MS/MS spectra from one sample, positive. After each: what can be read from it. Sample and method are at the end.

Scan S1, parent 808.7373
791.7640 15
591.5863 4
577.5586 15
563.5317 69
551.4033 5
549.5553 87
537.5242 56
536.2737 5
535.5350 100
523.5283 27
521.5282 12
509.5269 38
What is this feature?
Tentative composition C50H98NO6+. RT 69.6 min.

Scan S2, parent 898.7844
882.4050 4
881.7833 100 C57H103NO5+•
863.8152 6
603.5538 6
601.5522 59
599.5739 51 C41H75O2+
Annotation?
Ion formula C57H104NO6+; adduct and structure open. Likely class: Glycerolipids. A better scan would help confirm this. RT 69.6 min.

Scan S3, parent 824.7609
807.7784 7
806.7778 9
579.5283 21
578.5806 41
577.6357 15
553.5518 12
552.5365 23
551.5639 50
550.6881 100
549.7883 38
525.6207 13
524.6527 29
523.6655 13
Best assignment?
Tentative composition C51H100NO6+. What was isolated is the M+2 isotope of that ion. RT 69.9 min.

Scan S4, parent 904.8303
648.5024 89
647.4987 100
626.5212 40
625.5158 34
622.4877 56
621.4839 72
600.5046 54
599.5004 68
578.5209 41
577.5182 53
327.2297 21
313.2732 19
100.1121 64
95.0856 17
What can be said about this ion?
Tentative composition C57H110NO6+. A better scan would help confirm this. RT 70.0 min.

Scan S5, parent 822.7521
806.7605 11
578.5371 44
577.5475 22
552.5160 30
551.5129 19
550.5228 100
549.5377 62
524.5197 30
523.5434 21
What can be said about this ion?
Tentative composition C51H100NO6+. RT 70.0 min.

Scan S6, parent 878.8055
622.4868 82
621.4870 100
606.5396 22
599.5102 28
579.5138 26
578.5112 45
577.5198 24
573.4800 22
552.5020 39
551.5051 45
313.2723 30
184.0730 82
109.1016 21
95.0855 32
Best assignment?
Low-mass fragments fit 109.1016 C8H13+, 95.0855 C7H11+. Formula: undetermined. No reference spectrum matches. RT 70.0 min.

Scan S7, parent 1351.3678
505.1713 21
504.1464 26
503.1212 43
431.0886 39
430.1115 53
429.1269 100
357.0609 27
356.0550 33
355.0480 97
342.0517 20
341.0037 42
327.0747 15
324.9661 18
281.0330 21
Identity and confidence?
Reads as siloxane background ion. A better scan would help confirm this. RT 70.1 min.

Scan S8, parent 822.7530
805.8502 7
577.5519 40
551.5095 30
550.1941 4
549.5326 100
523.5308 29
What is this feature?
Tentative composition C51H100NO6+. RT 70.1 min.

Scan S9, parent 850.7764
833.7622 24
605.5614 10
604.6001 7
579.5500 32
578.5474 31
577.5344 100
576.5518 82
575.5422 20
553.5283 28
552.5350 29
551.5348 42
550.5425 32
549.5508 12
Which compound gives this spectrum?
Tentative composition C53H102NO6+. What was isolated is the M+2 isotope of that ion. RT 70.2 min.

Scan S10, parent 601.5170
601.5188 58 C39H69O4+ precursor
265.2526 15 C18H33O+
263.2370 22 C18H31O+
149.1326 24 C11H17+
137.1326 17 C10H17+
135.1169 42 C10H15+
133.1012 14 C10H13+
123.1169 34 C9H15+
121.1013 48 C9H13+
109.1013 64 C8H13+
107.0857 25 C8H11+
97.1013 30 C7H13+
95.0857 100 C7H11+
93.0700 27 C7H9+
Which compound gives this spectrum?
Ion C39H69O4+, likely [M+H-H2O]+ of C39H70O5; structure open. RT 70.3 min.

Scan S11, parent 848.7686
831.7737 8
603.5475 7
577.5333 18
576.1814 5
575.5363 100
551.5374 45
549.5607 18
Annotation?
Tentative composition C53H102NO6+. RT 70.4 min.

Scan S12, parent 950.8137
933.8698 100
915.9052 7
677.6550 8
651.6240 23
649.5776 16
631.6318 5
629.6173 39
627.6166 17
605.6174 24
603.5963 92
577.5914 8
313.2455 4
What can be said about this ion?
Tentative composition C61H108NO6+. RT 70.5 min.

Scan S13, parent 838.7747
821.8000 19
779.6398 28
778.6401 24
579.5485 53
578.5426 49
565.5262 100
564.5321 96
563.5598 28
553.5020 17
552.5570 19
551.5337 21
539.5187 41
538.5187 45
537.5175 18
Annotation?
Ion formula C52H102NO6+; adduct and structure open. What was isolated is the M+2 isotope of that ion. RT 70.5 min.

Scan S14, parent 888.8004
871.7958 32 C56H105NO5+•
617.5819 8
615.5753 4
603.5837 47
601.6144 22
591.5961 16
590.3330 4
589.5920 100 C40H77O2+
575.6182 11
Identity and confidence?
Tentative composition C56H106NO6+. A better scan would help confirm this. RT 70.5 min.

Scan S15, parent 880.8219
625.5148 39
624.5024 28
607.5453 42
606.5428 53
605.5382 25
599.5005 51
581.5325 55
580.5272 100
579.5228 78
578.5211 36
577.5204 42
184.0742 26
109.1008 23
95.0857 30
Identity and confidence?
Tentative composition C55H108NO6+. What was isolated is the M+2 isotope of that ion. RT 70.8 min.

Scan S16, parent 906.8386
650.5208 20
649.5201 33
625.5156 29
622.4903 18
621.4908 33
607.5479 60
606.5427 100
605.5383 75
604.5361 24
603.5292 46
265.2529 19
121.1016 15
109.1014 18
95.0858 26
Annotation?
Low-mass fragments fit 121.1016 C9H13+, 109.1014 C8H13+, 95.0858 C7H11+. Formula: undetermined. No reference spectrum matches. RT 70.8 min.

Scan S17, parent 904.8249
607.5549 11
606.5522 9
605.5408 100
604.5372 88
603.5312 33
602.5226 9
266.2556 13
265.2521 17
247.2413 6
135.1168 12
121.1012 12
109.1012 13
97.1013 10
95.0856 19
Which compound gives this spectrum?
Tentative composition C57H108NO6+. Likely class: Glycerolipids. What was isolated is the M+2 isotope of that ion. RT 71.0 min.

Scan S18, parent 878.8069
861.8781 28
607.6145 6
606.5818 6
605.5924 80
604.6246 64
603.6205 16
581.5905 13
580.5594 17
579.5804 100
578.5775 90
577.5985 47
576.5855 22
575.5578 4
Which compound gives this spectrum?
Tentative composition C55H106NO6+. What was isolated is the M+2 isotope of that ion. RT 71.1 min.

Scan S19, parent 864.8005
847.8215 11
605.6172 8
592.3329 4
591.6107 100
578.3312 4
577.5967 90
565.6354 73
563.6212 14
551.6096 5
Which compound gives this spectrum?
Ion formula C54H106NO6+; adduct and structure open. A better scan would help confirm this. RT 71.1 min.

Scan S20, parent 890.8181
873.8604 14
617.6278 18
603.5986 50
592.2816 5
591.6068 100 C40H79O2+
589.6580 5
577.6128 17
Identity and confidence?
Tentative composition C56H108NO6+. RT 71.2 min.

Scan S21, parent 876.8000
859.7823 15
605.5723 9
603.5613 96 C39H73NO3+•
579.5674 39
577.5571 100 C38H73O3+
575.5543 51
What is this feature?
Ion formula C55H106NO6+; adduct and structure open. Likely class: Glycerolipids. A better scan would help confirm this. RT 71.3 min.

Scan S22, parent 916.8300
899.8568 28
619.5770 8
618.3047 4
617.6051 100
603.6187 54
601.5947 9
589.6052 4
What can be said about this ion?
Ion formula C58H110NO6+; adduct and structure open. A better scan would help confirm this. RT 71.3 min.

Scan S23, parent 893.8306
620.5602 25 C39H74NO4+
619.5562 28 C39H73NO4+•
606.5444 37 C38H72NO4+
605.5413 36
594.5434 75 C37H72NO4+
593.5406 100
592.5361 61
591.5304 23 C33H71N2O6+
579.5243 29
578.5203 25
313.2516 25 C22H33O+
289.2523 37 C20H33O+
109.1012 28 C8H13+
95.0855 46 C7H11+
Which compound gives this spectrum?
Tentative composition C55H109N2O6+. Another ion of the same compound would help confirm this. RT 71.3 min.

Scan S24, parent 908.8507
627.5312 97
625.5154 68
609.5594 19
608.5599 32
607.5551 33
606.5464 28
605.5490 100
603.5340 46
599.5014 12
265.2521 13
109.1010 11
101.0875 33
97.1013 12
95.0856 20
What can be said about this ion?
Low-mass fragments fit 109.1010 C8H13+, 97.1013 C7H13+, 95.0856 C7H11+. Formula: undetermined. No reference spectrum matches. RT 71.6 min.

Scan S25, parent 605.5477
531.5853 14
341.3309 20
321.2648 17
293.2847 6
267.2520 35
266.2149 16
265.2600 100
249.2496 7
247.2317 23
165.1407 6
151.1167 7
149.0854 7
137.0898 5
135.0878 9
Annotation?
Tentative composition C39H73O4+. A better scan would help confirm this. RT 71.6 min.

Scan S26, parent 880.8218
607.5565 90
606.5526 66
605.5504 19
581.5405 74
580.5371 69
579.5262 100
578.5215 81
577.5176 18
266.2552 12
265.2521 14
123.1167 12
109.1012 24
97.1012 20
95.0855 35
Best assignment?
Tentative composition C55H108NO6+. What was isolated is the M+2 isotope of that ion. RT 71.8 min.

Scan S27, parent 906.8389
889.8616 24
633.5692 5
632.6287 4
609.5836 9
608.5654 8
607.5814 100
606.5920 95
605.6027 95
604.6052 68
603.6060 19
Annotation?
Tentative composition C57H110NO6+. What was isolated is the M+2 isotope of that ion. RT 71.8 min.

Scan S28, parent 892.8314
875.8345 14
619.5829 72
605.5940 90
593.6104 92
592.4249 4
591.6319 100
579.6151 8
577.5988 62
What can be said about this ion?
Tentative composition C56H110NO6+. RT 71.9 min.

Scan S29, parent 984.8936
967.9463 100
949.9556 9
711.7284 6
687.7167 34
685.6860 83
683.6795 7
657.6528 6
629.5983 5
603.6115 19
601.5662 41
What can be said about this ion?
Tentative composition C63H118NO6+. RT 72.4 min.

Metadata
Sample origin: Mus musculus
Acquired on: LTQ Orbitrap Velos Pro
Material: lung
Method: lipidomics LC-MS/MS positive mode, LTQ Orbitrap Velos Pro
Time: 1 days
Data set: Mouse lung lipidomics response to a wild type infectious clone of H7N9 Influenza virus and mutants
Tags: omics, lipidomics, H7N9
